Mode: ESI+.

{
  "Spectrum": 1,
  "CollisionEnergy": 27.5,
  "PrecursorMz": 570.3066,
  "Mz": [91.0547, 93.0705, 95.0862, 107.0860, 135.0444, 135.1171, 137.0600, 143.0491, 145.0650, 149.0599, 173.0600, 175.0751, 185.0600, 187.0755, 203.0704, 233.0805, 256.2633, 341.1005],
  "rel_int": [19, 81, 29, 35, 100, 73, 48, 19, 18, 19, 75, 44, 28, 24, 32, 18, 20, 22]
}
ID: Ion C32H44NO8+, likely [M+NH4]+ of C32H40O8; structure open.
Annotated peaks: 91.0547 C7H7+ | 93.0705 C7H9+ | 95.0862 C7H11+ | 107.0860 C8H11+ | 135.0444 C8H7O2+ | 135.1171 C10H15+ | 137.0600 C8H9O2+ | 143.0491 C10H7O+ | 145.0650 C10H9O+ | 149.0599 C9H9O2+ | 173.0600 C11H9O2+ | 175.0751 C11H11O2+ | 185.0600 C12H9O2+ | 187.0755 C12H11O2+ | 203.0704 C12H11O3+ | 233.0805 C13H13O4+ | 256.2633 C16H34NO+

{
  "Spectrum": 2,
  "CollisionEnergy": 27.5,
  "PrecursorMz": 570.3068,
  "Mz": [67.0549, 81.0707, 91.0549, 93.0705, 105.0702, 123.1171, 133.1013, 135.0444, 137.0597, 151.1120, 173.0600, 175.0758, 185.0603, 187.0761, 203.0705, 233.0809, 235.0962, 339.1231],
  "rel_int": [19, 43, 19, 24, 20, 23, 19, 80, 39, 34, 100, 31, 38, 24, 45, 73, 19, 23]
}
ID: Ion C32H44NO8+, likely [M+NH4]+ of C32H40O8; structure open. Likely class: Furanoid lignans.
Annotated peaks: 67.0549 C5H7+ | 81.0707 C6H9+ | 91.0549 C7H7+ | 93.0705 C7H9+ | 105.0702 C8H9+ | 123.1171 C9H15+ | 133.1013 C10H13+ | 135.0444 C8H7O2+ | 137.0597 C8H9O2+ | 151.1120 C10H15O+ | 173.0600 C11H9O2+ | 175.0758 C11H11O2+ | 185.0603 C12H9O2+ | 187.0761 C12H11O2+ | 203.0705 C12H11O3+ | 233.0809 C13H13O4+ | 235.0962 C13H15O4+ | 339.1231 C20H19O5+

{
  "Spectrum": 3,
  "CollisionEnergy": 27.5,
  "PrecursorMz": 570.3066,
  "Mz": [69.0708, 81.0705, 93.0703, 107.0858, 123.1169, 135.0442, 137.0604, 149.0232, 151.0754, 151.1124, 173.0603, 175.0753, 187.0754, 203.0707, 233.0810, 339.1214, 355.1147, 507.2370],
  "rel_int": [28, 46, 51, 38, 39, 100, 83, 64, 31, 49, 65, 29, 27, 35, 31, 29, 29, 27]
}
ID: Ion C32H44NO8+, likely [M+NH4]+ of C32H40O8; structure open. Likely class: Furanoid lignans.
Annotated peaks: 69.0708 C5H9+ | 81.0705 C6H9+ | 93.0703 C7H9+ | 107.0858 C8H11+ | 123.1169 C9H15+ | 135.0442 C8H7O2+ | 137.0604 C8H9O2+ | 149.0232 C8H5O3+ | 151.0754 C9H11O2+ | 151.1124 C10H15O+ | 173.0603 C11H9O2+ | 175.0753 C11H11O2+ | 187.0754 C12H11O2+ | 203.0707 C12H11O3+ | 233.0810 C13H13O4+

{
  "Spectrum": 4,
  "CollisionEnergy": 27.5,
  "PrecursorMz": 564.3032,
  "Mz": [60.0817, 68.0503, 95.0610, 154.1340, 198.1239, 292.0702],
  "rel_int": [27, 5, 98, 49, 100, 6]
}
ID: Low-mass fragments fit 154.1340 C8H16N3+, 95.0610 C5H7N2+. Candidate ion formulas, none certain: C27H42N5O8+, score 0.12. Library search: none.

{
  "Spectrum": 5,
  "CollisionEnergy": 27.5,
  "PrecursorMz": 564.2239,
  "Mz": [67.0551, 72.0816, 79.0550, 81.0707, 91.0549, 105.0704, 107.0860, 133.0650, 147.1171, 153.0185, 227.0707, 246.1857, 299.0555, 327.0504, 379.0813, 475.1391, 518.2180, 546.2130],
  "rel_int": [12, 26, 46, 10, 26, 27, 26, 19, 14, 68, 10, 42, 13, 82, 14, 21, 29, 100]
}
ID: Ion formula probably C31H34NO9+.
Annotated peaks: 67.0551 C5H7+ | 72.0816 C4H10N+ | 79.0550 C6H7+ | 81.0707 C6H9+ | 91.0549 C7H7+ | 105.0704 C8H9+ | 107.0860 C8H11+ | 133.0650 C9H9O+ | 147.1171 C11H15+ | 153.0185 C7H5O4+ | 227.0707 C14H11O3+ | 246.1857 C16H24NO+ | 299.0555 C16H11O6+ | 327.0504 C17H11O7+ | 379.0813 C21H15O7+ | 475.1391 C27H23O8+ (loss of C4H11NO) | 518.2180 C30H32NO7+ (loss of CH2O2) | 546.2130 C31H32NO8+ (loss of H2O)

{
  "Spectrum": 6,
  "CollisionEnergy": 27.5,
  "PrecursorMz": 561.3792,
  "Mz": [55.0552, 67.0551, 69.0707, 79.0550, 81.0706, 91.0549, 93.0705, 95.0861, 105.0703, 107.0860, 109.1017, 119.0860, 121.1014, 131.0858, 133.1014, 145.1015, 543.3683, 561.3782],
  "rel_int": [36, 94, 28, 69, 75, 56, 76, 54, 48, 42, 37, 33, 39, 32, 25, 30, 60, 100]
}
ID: Ion C33H53O7+, likely [M+H]+ of C33H52O7; structure open.
Annotated peaks: 55.0552 C4H7+ | 67.0551 C5H7+ | 69.0707 C5H9+ | 79.0550 C6H7+ | 81.0706 C6H9+ | 91.0549 C7H7+ | 93.0705 C7H9+ | 95.0861 C7H11+ | 105.0703 C8H9+ | 107.0860 C8H11+ | 109.1017 C8H13+ | 119.0860 C9H11+ | 121.1014 C9H13+ | 131.0858 C10H11+ | 133.1014 C10H13+ | 145.1015 C11H13+ | 543.3683 C33H51O6+ (loss of H2O) | 561.3782 precursor

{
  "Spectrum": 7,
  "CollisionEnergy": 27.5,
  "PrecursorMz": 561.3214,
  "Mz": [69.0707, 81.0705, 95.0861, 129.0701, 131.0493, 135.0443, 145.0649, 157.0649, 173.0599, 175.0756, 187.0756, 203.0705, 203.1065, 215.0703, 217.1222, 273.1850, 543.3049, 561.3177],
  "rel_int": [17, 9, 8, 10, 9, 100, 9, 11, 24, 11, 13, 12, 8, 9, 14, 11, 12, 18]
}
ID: Candidate ion formulas, none certain: C35H45O6+, score 0.70. Under C35H45O6+: fragment formulas: 273.1850 C18H25O2+, 217.1222 C14H17O2+, 215.0703 C13H11O3+, 203.1065 C13H15O2+, 203.0705 C12H11O3+, 187.0756 C12H11O2+, 175.0756 C11H11O2+, 173.0599 C11H9O2+, 157.0649 C11H9O+, 145.0649 C10H9O+, 135.0443 C8H7O2+, 131.0493 C9H7O+, 129.0701 C10H9+, 95.0861 C7H11+, 81.0705 C6H9+, 69.0707 C5H9+. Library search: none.

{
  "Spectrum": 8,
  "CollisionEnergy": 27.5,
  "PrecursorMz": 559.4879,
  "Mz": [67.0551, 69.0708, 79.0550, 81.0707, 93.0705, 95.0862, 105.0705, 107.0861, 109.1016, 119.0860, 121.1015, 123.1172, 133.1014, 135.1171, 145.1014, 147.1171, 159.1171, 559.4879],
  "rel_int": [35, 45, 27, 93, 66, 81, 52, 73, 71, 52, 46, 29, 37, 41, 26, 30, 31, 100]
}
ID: Low-mass fragments fit 159.1171 C12H15+, 147.1171 C11H15+, 145.1014 C11H13+, 135.1171 C10H15+, 133.1014 C10H13+, 123.1172 C9H15+, 121.1015 C9H13+, 119.0860 C9H11+, 109.1016 C8H13+, 107.0861 C8H11+, 105.0705 C8H9+, 95.0862 C7H11+, 93.0705 C7H9+, 79.0550 C6H7+. No confident formula. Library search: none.

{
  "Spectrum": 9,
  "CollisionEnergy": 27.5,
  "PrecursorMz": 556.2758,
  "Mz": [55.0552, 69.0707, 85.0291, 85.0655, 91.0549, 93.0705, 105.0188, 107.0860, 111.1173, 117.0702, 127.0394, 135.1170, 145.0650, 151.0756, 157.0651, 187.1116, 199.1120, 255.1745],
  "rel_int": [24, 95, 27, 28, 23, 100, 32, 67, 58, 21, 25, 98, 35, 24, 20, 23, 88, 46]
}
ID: Ion formula probably C27H42NO11+.
Annotated peaks: 55.0552 C4H7+ | 69.0707 C5H9+ | 85.0291 C4H5O2+ | 85.0655 C5H9O+ | 91.0549 C7H7+ | 93.0705 C7H9+ | 105.0188 C3H5O4+ | 107.0860 C8H11+ | 111.1173 C8H15+ | 117.0702 C9H9+ | 127.0394 C6H7O3+ | 135.1170 C10H15+ | 145.0650 C10H9O+ | 151.0756 C9H11O2+ | 157.0651 C11H9O+ | 187.1116 C13H15O+ | 199.1120 C14H15O+ | 255.1745 C18H23O+

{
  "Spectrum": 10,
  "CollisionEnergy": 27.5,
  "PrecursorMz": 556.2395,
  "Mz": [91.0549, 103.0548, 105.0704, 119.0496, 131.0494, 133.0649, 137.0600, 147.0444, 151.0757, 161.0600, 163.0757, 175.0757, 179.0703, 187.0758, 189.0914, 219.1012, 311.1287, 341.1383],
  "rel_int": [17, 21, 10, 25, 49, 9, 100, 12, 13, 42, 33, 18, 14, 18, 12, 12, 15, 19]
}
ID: [M+NH4]+ of C26H34O12; a weak lead is COc1cc(C(OC2OC(CO)C(O)C(O)C2O)C(CO)Oc2ccc(C=CCO)cc2OC)ccc1O or something close to it.
Possible structures for C26H34O12 [M+NH4]+ (probability): Citrusin A, COc1cc(C=CCO)ccc1OC(CO)C(O)c1ccc(OC2OC(CO)C(O)C(O)C2O)c(OC)c1, p=0.30 | COc1ccc(C(OC2OC(CO)C(O)C(O)C2O)C(CO)Oc2ccc(C=CCO)cc2OC)cc1O, p=0.13 | COc1cc(C(OC2OC(CO)C(O)C(O)C2O)C(CO)Oc2ccc(C=CCO)cc2OC)ccc1O, p=0.11 | COc1cc(C(O)C(CO)Oc2ccc(C=CCOC3OC(CO)C(O)C(O)C3O)cc2OC)ccc1O, p=0.07 | COc1cc(C(O)C(COC2OC(CO)C(O)C(O)C2O)Oc2ccc(C=CCO)cc2OC)ccc1O, p=0.07 | none of these, p=0.32
Annotated peaks: 91.0549 C7H7+ | 103.0548 C8H7+ | 105.0704 C8H9+ | 119.0496 C8H7O+ | 131.0494 C9H7O+ | 133.0649 C9H9O+ | 137.0600 C8H9O2+ | 147.0444 C9H7O2+ | 151.0757 C9H11O2+ | 161.0600 C10H9O2+ | 163.0757 C10H11O2+ | 175.0757 C11H11O2+ | 179.0703 C10H11O3+ | 187.0758 C12H11O2+ | 189.0914 C12H13O2+ | 219.1012 C13H15O3+

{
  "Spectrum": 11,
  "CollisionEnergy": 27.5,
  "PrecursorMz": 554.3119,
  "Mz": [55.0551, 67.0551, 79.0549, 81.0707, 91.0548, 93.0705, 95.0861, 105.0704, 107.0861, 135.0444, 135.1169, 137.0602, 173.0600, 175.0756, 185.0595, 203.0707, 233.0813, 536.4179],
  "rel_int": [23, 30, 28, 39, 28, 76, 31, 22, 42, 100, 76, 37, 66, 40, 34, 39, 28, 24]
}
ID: Ion formula probably C32H44NO7+.
Annotated peaks: 55.0551 C4H7+ | 67.0551 C5H7+ | 79.0549 C6H7+ | 81.0707 C6H9+ | 91.0548 C7H7+ | 93.0705 C7H9+ | 95.0861 C7H11+ | 105.0704 C8H9+ | 107.0861 C8H11+ | 135.0444 C8H7O2+ | 135.1169 C10H15+ | 137.0602 C8H9O2+ | 173.0600 C11H9O2+ | 175.0756 C11H11O2+ | 185.0595 C12H9O2+ | 203.0707 C12H11O3+ | 233.0813 C13H13O4+

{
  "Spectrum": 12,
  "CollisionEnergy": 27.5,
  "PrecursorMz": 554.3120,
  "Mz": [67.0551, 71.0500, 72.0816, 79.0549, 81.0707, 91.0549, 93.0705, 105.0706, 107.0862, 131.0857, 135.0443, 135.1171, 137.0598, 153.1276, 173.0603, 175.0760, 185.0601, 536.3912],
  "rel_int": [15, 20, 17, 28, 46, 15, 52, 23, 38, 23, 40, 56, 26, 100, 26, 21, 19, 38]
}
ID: Ion formula probably C32H44NO7+.
Annotated peaks: 67.0551 C5H7+ | 71.0500 C4H7O+ | 79.0549 C6H7+ | 81.0707 C6H9+ | 91.0549 C7H7+ | 93.0705 C7H9+ | 105.0706 C8H9+ | 107.0862 C8H11+ | 131.0857 C10H11+ | 135.0443 C8H7O2+ | 135.1171 C10H15+ | 137.0598 C8H9O2+ | 153.1276 C10H17O+ | 173.0603 C11H9O2+ | 175.0760 C11H11O2+ | 185.0601 C12H9O2+

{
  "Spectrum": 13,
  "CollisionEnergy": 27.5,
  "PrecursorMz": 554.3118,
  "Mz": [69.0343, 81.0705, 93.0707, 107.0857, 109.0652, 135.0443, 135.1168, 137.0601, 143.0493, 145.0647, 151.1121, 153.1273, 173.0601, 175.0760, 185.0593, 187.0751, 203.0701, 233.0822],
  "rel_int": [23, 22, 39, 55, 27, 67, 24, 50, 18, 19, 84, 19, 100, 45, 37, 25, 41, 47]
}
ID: Ion formula probably C32H44NO7+.
Annotated peaks: 69.0343 C4H5O+ | 81.0705 C6H9+ | 93.0707 C7H9+ | 107.0857 C8H11+ | 109.0652 C7H9O+ | 135.0443 C8H7O2+ | 135.1168 C10H15+ | 137.0601 C8H9O2+ | 143.0493 C10H7O+ | 145.0647 C10H9O+ | 151.1121 C10H15O+ | 153.1273 C10H17O+ | 173.0601 C11H9O2+ | 175.0760 C11H11O2+ | 185.0593 C12H9O2+ | 187.0751 C12H11O2+ | 203.0701 C12H11O3+ | 233.0822 C13H13O4+

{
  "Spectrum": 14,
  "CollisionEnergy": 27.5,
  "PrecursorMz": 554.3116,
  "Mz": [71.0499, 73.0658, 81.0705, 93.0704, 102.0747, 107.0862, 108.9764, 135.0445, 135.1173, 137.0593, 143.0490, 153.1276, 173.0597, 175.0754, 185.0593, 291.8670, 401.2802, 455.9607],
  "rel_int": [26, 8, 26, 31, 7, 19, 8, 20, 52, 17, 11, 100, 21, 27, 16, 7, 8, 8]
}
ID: Ion formula probably C32H44NO7+.
Annotated peaks: 71.0499 C4H7O+ | 73.0658 C4H9O+ | 81.0705 C6H9+ | 93.0704 C7H9+ | 107.0862 C8H11+ | 108.9764 CHO6+ | 135.0445 C8H7O2+ | 135.1173 C10H15+ | 137.0593 C8H9O2+ | 143.0490 C10H7O+ | 153.1276 C10H17O+ | 173.0597 C11H9O2+ | 175.0754 C11H11O2+ | 185.0593 C12H9O2+

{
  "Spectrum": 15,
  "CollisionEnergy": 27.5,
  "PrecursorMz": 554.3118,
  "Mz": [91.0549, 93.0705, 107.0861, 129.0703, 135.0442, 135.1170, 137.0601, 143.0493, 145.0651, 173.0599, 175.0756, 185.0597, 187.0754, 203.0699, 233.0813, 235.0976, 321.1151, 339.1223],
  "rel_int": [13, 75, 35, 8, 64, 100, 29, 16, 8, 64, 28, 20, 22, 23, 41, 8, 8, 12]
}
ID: Ion formula probably C32H44NO7+.
Annotated peaks: 91.0549 C7H7+ | 93.0705 C7H9+ | 107.0861 C8H11+ | 129.0703 C10H9+ | 135.0442 C8H7O2+ | 135.1170 C10H15+ | 137.0601 C8H9O2+ | 143.0493 C10H7O+ | 145.0651 C10H9O+ | 173.0599 C11H9O2+ | 175.0756 C11H11O2+ | 185.0597 C12H9O2+ | 187.0754 C12H11O2+ | 203.0699 C12H11O3+ | 233.0813 C13H13O4+ | 235.0976 C13H15O4+

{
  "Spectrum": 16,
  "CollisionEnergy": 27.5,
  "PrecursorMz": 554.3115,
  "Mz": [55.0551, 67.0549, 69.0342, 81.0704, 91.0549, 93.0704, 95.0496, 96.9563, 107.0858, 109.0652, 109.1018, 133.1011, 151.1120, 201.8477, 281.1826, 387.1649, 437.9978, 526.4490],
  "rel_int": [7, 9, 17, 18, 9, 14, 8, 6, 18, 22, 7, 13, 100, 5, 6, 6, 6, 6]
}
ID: Candidate ion formulas, none certain: C32H44NO7+, score 0.68. Under C32H44NO7+: assigned ions: 151.1120 C10H15O+, 133.1011 C10H13+, 109.1018 C8H13+, 109.0652 C7H9O+, 107.0858 C8H11+, 95.0496 C6H7O+, 93.0704 C7H9+, 91.0549 C7H7+, 81.0704 C6H9+, 69.0342 C4H5O+, 67.0549 C5H7+, 55.0551 C4H7+. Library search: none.

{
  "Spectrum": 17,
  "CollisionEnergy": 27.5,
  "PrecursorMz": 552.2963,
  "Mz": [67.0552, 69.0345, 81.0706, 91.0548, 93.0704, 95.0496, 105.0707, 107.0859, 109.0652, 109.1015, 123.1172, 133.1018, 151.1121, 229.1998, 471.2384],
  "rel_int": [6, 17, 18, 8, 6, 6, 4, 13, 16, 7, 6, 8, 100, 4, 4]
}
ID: Candidate ion formulas, none certain: C32H42NO7+, score 0.73. Under C32H42NO7+: fragments: 471.2384 C27H35O7+, 151.1121 C10H15O+, 133.1018 C10H13+, 123.1172 C9H15+, 109.1015 C8H13+, 109.0652 C7H9O+, 107.0859 C8H11+, 105.0707 C8H9+, 95.0496 C6H7O+, 93.0704 C7H9+, 91.0548 C7H7+, 81.0706 C6H9+, 69.0345 C4H5O+, 67.0552 C5H7+. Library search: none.

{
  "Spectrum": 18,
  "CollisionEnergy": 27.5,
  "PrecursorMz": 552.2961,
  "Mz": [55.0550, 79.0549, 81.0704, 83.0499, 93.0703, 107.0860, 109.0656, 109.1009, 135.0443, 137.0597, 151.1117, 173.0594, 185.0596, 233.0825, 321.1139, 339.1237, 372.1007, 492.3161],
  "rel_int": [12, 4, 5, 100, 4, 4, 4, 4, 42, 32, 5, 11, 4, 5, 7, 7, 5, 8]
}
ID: Candidate ion formulas, none certain: C32H42NO7+, score 0.52. The first would be C32H41NO7 as [M+H]+. Under C32H42NO7+: peaks explained: 339.1237 C20H19O5+, 321.1139 C20H17O4+, 185.0596 C12H9O2+, 173.0594 C11H9O2+, 151.1117 C10H15O+, 137.0597 C8H9O2+, 135.0443 C8H7O2+, 109.1009 C8H13+, 109.0656 C7H9O+, 107.0860 C8H11+, 93.0703 C7H9+, 83.0499 C5H7O+, 81.0704 C6H9+, 79.0549 C6H7+, 55.0550 C4H7+. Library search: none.

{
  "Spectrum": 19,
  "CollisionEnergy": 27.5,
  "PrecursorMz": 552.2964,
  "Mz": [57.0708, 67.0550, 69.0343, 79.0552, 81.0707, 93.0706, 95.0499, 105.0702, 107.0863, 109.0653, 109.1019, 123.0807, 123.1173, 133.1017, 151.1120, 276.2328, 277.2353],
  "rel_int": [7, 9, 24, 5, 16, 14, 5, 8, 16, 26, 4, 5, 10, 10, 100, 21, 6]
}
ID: Candidate ion formulas, none certain: C32H42NO7+, score 0.73. Under C32H42NO7+: main product ions: 276.2328 C18H30NO+, 151.1120 C10H15O+, 133.1017 C10H13+, 123.1173 C9H15+, 123.0807 C8H11O+, 109.1019 C8H13+, 109.0653 C7H9O+, 107.0863 C8H11+, 105.0702 C8H9+, 95.0499 C6H7O+, 93.0706 C7H9+, 81.0707 C6H9+, 79.0552 C6H7+, 69.0343 C4H5O+, 67.0550 C5H7+, 57.0708 C4H9+. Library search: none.

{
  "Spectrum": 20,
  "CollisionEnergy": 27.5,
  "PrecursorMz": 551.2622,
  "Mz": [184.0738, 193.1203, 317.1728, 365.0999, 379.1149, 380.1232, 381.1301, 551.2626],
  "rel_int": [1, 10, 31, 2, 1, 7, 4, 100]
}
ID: Ion formula probably C30H40NaO8+.
Possible structures for C30H40O8 [M+Na]+ (probability): COc1cc(CC2C(=O)OCC2Cc2ccc(OCC=C(C)CCC(O)C(C)(C)O)c(OC)c2)ccc1O, p=0.34 | none of these, p=0.66
Annotated peaks: 193.1203 C10H18NaO2+ | 317.1728 C17H26NaO4+ | 365.0999 C19H18NaO6+ | 379.1149 C20H20NaO6+ | 380.1232 C20H21NaO6+• | 551.2626 precursor

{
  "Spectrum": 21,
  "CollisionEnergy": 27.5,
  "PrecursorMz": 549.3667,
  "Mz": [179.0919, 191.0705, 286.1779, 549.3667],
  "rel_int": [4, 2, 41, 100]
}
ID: Ion formula probably C32H50N2NaO4+.
Annotated peaks: 191.0705 C11H11O3+ | 286.1779 C16H25NNaO2+ | 549.3667 precursor

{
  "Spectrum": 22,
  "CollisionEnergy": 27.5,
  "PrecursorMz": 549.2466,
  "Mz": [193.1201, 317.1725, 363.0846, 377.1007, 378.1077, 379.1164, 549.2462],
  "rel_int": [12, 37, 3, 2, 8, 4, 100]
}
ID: Ion C30H38NaO8+, likely [M+Na]+ of C30H38O8; structure open.
Possible structures for C30H38O8 [M+Na]+ (probability): COc1cc(C2OCC3C(c4ccc5c(c4)OCO5)OCC23)ccc1OCC=C(C)CCC(O)C(C)(C)O (in silico), p=0.13 | none of these, p=0.87
Annotated peaks: 193.1201 C10H18NaO2+ | 317.1725 C17H26NaO4+ | 363.0846 C19H16NaO6+ | 377.1007 C20H18NaO6+ | 378.1077 C20H19NaO6+• | 379.1164 C20H20NaO6+ | 549.2462 precursor

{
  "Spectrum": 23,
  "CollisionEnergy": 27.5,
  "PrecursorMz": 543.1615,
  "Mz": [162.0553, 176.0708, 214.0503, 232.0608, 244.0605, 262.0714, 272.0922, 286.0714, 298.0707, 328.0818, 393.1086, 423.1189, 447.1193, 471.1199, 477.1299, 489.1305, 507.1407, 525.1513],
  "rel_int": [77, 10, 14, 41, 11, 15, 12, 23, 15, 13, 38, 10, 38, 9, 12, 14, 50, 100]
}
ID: Losses from the precursor: H2O to 525.1513, 2 H2O to 507.1407, 3 H2O to 489.1305. Candidate ion formulas, none certain: C26H27N2O11+, score 0.74. The first would be C26H26N2O11 as [M+H]+. Under C26H27N2O11+: main product ions: 525.1513 C26H25N2O10+, 507.1407 C26H23N2O9+, 489.1305 C26H21N2O8+, 477.1299 C25H21N2O8+, 471.1199 C26H19N2O7+, 447.1193 C24H19N2O7+, 423.1189 C22H19N2O7+, 393.1086 C21H17N2O6+, 328.0818 C17H14NO6+, 298.0707 C16H12NO5+, 286.0714 C15H12NO5+, 272.0922 C15H14NO4+, 262.0714 C13H12NO5+, 244.0605 C13H10NO4+, 232.0608 C12H10NO4+, 214.0503 C12H8NO3+, 176.0708 C10H10NO2+, 162.0553 C9H8NO2+. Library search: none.

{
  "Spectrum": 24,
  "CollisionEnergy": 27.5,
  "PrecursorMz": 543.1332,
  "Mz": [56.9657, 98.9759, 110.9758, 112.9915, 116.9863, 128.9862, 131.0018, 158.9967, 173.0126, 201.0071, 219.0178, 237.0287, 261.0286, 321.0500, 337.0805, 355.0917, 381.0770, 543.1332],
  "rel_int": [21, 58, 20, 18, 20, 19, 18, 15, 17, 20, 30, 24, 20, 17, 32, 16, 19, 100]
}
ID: No confident formula. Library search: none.

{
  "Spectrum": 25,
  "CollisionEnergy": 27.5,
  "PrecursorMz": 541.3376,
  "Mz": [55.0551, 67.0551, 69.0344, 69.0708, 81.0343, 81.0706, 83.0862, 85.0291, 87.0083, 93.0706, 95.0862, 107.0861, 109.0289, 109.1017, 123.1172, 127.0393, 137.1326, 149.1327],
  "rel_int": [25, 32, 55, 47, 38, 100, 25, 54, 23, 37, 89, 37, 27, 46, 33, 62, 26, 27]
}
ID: Ion C29H49O9+, likely [M+H]+ of C29H48O9; structure open.
Annotated peaks: 55.0551 C4H7+ | 67.0551 C5H7+ | 69.0344 C4H5O+ | 69.0708 C5H9+ | 81.0343 C5H5O+ | 81.0706 C6H9+ | 83.0862 C6H11+ | 85.0291 C4H5O2+ | 87.0083 C3H3O3+ | 93.0706 C7H9+ | 95.0862 C7H11+ | 107.0861 C8H11+ | 109.0289 C6H5O2+ | 109.1017 C8H13+ | 123.1172 C9H15+ | 127.0393 C6H7O3+ | 137.1326 C10H17+ | 149.1327 C11H17+

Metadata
Study organism: Zanthoxylum armatum
Acquired on: Q Exactive
Study: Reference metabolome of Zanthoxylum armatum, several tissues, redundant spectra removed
